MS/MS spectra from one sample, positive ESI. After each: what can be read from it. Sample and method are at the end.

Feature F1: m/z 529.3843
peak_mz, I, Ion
83.0849, 0.048, C6H11+
123.1172, 0.322, C9H15+
124.1199, 0.043, 
140.1427, 0.722, C9H18N+
141.1445, 0.061, 
156.1383, 0.041, C9H18NO+
212.1667, 0.044, 
342.2637, 0.467, C19H36NO4+
343.2655, 0.091, 
383.0141, 0.048, 
482.3855, 0.496, 
483.3878, 0.174, 
484.3607, 0.085, C27H50NO6+ (loss of CH3NO)
485.3722, 0.053, 
529.3856, 1.000, C28H53N2O7+ precursor
Identity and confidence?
Tentative composition C28H53N2O7+. Confidence 0.58. RT 317 s.

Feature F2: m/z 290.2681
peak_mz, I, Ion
74.0600, 0.042, C3H8NO+
88.0759, 0.124, C4H10NO+
98.9742, 0.039, 
118.0841, 0.088, 
119.0163, 0.035, 
128.0232, 0.039, 
129.0318, 0.056, 
131.0012, 0.097, 
133.0673, 0.067, 
134.9982, 0.063, 
146.9964, 0.043, 
149.0096, 0.041, 
156.0373, 0.059, 
161.0266, 0.059, 
164.0321, 0.042, 
177.0057, 0.052, 
182.0329, 0.038, 
189.0045, 0.083, 
191.0368, 0.039, 
200.0440, 0.083, 
201.0058, 0.034, 
239.0432, 0.057, 
242.2472, 1.000, C15H32NO+ (loss of CH4O2)
243.2521, 0.231, 
272.2557, 0.068, 
290.2677, 0.470, C16H36NO3+ precursor
What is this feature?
Tentative composition C16H36NO3+. A better scan would help confirm this. Confidence 0.77. RT 319 s.

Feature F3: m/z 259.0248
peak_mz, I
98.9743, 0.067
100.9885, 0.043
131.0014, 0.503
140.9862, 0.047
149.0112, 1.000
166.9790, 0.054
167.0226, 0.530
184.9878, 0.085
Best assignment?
Reads as metal adduct ion. Confidence 0.82. RT 319 s.

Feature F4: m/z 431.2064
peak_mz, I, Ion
85.0267, 0.016, 
91.0535, 0.023, 
99.0437, 0.027, 
105.0694, 0.040, C8H9+
107.0849, 0.252, C8H11+
108.0877, 0.018, 
111.0426, 0.059, 
119.0851, 1.000, C9H11+
120.0884, 0.085, 
129.0552, 0.050, C6H9O3+
133.0643, 0.511, C9H9O+
134.0687, 0.047, 
135.0797, 0.802, C9H11O+
136.0827, 0.068, 
145.1007, 0.017, 
147.0631, 0.061, 
151.0761, 0.014, 
158.9974, 0.017, 
177.0070, 0.020, 
189.0056, 0.018, 
192.9989, 0.024, 
199.1112, 0.015, 
281.1371, 0.036, 
Best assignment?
Tentative composition C24H31O7+. Confidence 0.58. RT 347 s.

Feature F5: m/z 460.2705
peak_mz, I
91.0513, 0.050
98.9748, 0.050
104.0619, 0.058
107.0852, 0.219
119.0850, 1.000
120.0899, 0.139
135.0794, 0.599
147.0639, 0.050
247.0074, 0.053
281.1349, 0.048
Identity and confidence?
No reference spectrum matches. Formula: undetermined. Fragments with one fitting formula: 119.0850 C9H11+, 107.0852 C8H11+. RT 350 s.

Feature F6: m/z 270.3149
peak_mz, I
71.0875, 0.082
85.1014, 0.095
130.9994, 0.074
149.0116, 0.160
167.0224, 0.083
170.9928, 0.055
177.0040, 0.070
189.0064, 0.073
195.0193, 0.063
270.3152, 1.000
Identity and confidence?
Composition C18H40N+; not identified further. RT 441 s.

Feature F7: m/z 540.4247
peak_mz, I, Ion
81.0701, 0.035, 
102.0914, 0.106, C5H12NO+
123.1163, 0.154, C9H15+
124.1200, 0.017, 
283.2627, 0.344, C18H35O2+
284.2665, 0.052, 
300.2858, 0.039, 
303.9729, 0.014, 
340.3203, 1.000, C21H42NO2+
341.2724, 0.015, 
341.3228, 0.234, 
342.3246, 0.031, 
366.3362, 0.064, C23H44NO2+
367.3498, 0.015, 
540.4272, 0.236, C31H58NO6+ precursor
Identity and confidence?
Likely formula C31H57NO6 ([M+H]+, ion C31H58NO6+). Confidence 0.81. RT 443 s.
Ranked candidates for C31H57NO6 [M+H]+: CCCCCCCCCCCCCCCC(=O)OCCN1C(C)(C)CC(OC(=O)CCC(=O)O)CC1(C)C (in silico) (0.23); other (0.77)

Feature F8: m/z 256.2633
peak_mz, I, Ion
88.0759, 0.061, C4H10NO+
102.0913, 0.113, C5H12NO+
110.9747, 0.040, 
149.0119, 0.055, 
256.2626, 1.000, C16H34NO+ precursor
Best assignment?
Likely formula C16H33NO ([M+H]+, ion C16H34NO+). Confidence 0.78. RT 469 s.
Ranked candidates for C16H33NO [M+H]+: Palmitamide, CCCCCCCCCCCCCCCC(N)=O (0.30); N-(12-methyltridecyl)acetamide, CC(=O)NCCCCCCCCCCCC(C)C (0.08); N-tetradecylacetamide, CCCCCCCCCCCCCCNC(C)=O (0.06); other (0.56)

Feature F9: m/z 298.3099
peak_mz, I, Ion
84.0804, 0.053, C5H10N+
116.1052, 0.053, 
256.2628, 0.649, C16H34NO+ (loss of C3H6)
257.2667, 0.106, 
298.3105, 1.000, C19H40NO+ precursor
What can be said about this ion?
Likely formula C19H39NO ([M+H]+, ion C19H40NO+). Confidence 0.99. RT 526 s.
Ranked candidates for C19H39NO [M+H]+: Hexadecanoic acid propylamide, CCCCCCCCCCCCCCCC(=O)NCCC (0.15); Palmitoylisopropylamide, CCCCCCCCCCCCCCCC(=O)NC(C)C (0.09); other (0.76)

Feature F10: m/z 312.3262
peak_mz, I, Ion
88.0756, 0.136, C4H10NO+
310.3154, 0.041, 
312.3250, 1.000, C20H42NO+ precursor
Best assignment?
Likely formula C20H41NO ([M+H]+, ion C20H42NO+). Confidence 0.82. RT 535 s.
Ranked candidates for C20H41NO [M+H]+: 4-hexadecylmorpholine, CCCCCCCCCCCCCCCCN1CCOCC1 (0.34); other (0.66)

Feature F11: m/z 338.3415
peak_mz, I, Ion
69.0712, 0.396, 
81.0704, 0.507, C6H9+
83.0854, 0.736, C6H11+
85.1013, 0.265, C6H13+
86.0603, 0.350, C4H8NO+
93.0693, 0.400, C7H9+
95.0852, 0.623, C7H11+
97.0646, 0.542, C6H9O+
97.1012, 1.000, C7H13+
100.0748, 0.604, C5H10NO+
107.0853, 0.380, C8H11+
109.0997, 0.323, 
111.0809, 0.441, C7H11O+
111.1163, 0.317, C8H15+
114.0908, 0.378, C6H12NO+
121.1005, 0.627, C9H13+
125.0957, 0.419, C8H13O+
128.1067, 0.462, C7H14NO+
135.1172, 0.828, C10H15+
139.1110, 0.293, C9H15O+
142.1204, 0.393, 
149.1313, 0.492, C11H17+
156.1367, 0.275, 
163.1482, 0.277, C12H19+
170.1535, 0.234, C10H20NO+
303.3038, 0.296, C22H39+ (loss of H2O + NH3)
321.3147, 0.501, C22H41O+ (loss of NH3)
338.3403, 0.812, C22H44NO+ precursor
Which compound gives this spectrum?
Likely formula C22H43NO ([M+H]+, ion C22H44NO+). Confidence 0.97. RT 555 s.

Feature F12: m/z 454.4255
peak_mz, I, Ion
85.1023, 0.043, 
91.0550, 0.042, C7H7+
93.0699, 0.045, C7H9+
121.0995, 0.109, 
135.0018, 0.048, 
138.1272, 0.609, C9H16N+
139.1281, 0.086, 
166.1226, 0.396, C10H16NO+
167.1252, 0.054, 
184.1326, 0.871, C10H18NO2+
185.1349, 0.080, 
268.2993, 0.184, C18H38N+
269.3005, 0.061, 
270.3147, 1.000, C18H40N+
271.3170, 0.167, 
408.3800, 0.038, 
408.4206, 0.417, C27H54NO+ (loss of CH2O2)
409.4186, 0.075, 
436.4142, 0.320, C28H54NO2+ (loss of H2O)
437.4156, 0.124, 
What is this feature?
[M+H]+ of C28H55NO3; a weak lead is 10-(octadecylamino)-10-oxodecanoic acid, CCCCCCCCCCCCCCCCCCNC(=O)CCCCCCCCC(=O)O or something close to it. Confidence 0.69. RT 555 s.
Ranked candidates for C28H55NO3 [M+H]+: 10-(octadecylamino)-10-oxodecanoic acid, CCCCCCCCCCCCCCCCCCNC(=O)CCCCCCCCC(=O)O (0.69); other (0.31)

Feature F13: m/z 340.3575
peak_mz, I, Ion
88.0758, 0.154, C4H10NO+
203.0533, 0.028, 
244.9042, 0.014, 
321.3195, 0.010, 
338.3422, 0.031, 
340.3570, 1.000, C22H46NO+ precursor
What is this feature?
Likely formula C22H45NO ([M+H]+, ion C22H46NO+). Confidence 0.82. RT 571 s.
Ranked candidates for C22H45NO [M+H]+: 4-octadecylmorpholine, CCCCCCCCCCCCCCCCCCN1CCOCC1 (0.13); other (0.87)

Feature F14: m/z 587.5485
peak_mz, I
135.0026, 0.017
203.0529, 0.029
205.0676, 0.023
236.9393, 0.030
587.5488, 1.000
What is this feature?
Composition C36H72N2NaO2+; not identified further. This ion alone may not settle the call. RT 588 s.

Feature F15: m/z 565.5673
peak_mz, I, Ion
203.0565, 0.029, 
281.2947, 0.183, C18H37N2+
282.2787, 0.778, C18H36NO+
283.2812, 0.202, 
284.2873, 0.034, 
284.8135, 0.023, 
299.3047, 0.317, C18H39N2O+
300.3088, 0.049, 
309.3250, 0.194, C20H41N2+
310.3111, 1.000, C20H40NO+
311.3127, 0.286, 
312.3117, 0.024, 
327.3370, 0.245, C20H43N2O+
328.3408, 0.022, 
565.5623, 0.111, C36H73N2O2+ precursor
Annotation?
Likely N-[2-(hexadecanoylamino)ethyl]octadecanamide, CCCCCCCCCCCCCCCCCC(=O)NCCNC(=O)CCCCCCCCCCCCCCC or a close isomer (C36H72N2O2, [M+H]+). Class: Fatty Acyls. Confidence 0.73. RT 590 s.
Ranked candidates for C36H72N2O2 [M+H]+: N-[2-(hexadecanoylamino)ethyl]octadecanamide, CCCCCCCCCCCCCCCCCC(=O)NCCNC(=O)CCCCCCCCCCCCCCC (0.73); other (0.27)

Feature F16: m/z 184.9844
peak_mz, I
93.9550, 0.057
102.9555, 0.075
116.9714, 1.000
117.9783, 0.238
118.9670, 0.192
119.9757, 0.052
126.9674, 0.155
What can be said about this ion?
Reads as inorganic or metal-containing ion. Confidence 0.80. RT 595 s.

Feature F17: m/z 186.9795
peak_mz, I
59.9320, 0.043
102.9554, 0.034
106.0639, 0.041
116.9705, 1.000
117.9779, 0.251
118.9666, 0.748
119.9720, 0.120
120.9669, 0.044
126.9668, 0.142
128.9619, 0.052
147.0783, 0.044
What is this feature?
Reads as inorganic or metal-containing ion. Confidence 0.80. RT 623 s.

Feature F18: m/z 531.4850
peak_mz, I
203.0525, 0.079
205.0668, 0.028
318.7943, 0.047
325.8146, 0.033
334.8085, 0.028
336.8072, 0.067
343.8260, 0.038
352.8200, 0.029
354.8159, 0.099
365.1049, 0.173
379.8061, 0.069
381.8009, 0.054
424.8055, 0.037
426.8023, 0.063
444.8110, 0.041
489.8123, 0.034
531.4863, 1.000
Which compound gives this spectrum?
Composition C32H64N2NaO2+; not identified further. This ion alone may not settle the call. RT 641 s.

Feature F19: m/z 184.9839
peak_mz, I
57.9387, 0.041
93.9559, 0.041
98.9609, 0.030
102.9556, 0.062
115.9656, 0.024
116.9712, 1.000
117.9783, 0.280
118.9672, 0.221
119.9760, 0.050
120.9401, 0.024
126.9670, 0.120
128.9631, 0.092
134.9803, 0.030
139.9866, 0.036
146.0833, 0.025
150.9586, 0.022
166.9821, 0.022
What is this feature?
Reads as inorganic or metal-containing ion. Confidence 0.80. RT 646 s.

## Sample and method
Sample origin: Malus domestica
Acquired on: maXis
This injection: extract: ethanol-water (9:1); method: maXis Impact HD, C18, positive; strain: Fuji; material: apple cider
Repository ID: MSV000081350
